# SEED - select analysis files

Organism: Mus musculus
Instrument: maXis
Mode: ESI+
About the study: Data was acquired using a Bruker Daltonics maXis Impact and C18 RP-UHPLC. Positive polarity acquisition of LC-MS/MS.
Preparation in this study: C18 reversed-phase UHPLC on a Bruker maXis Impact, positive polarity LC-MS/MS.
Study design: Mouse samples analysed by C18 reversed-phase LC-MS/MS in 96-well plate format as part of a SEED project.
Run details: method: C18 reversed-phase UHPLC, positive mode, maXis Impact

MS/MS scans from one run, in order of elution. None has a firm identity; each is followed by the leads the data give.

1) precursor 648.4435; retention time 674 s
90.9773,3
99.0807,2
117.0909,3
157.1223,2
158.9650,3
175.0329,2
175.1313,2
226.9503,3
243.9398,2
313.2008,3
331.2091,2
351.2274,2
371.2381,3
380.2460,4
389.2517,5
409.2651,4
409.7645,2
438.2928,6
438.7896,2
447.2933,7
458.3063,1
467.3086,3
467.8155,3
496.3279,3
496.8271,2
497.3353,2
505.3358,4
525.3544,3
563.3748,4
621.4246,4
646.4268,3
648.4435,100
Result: Fragments with one fitting formula: 157.1223 C9H17O2+, 117.0909 C6H13O2+, 99.0807 C6H11O+. No formula scored well. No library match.

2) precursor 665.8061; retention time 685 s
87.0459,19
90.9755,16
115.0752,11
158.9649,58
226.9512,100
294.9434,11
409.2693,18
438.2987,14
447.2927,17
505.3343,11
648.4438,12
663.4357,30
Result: Reads as inorganic or metal-containing ion. A better scan would help confirm this.

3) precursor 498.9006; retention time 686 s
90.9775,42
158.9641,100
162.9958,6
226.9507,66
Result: Probably not a sample metabolite as such: salt cluster ion, C7H3O10F6Na6+.
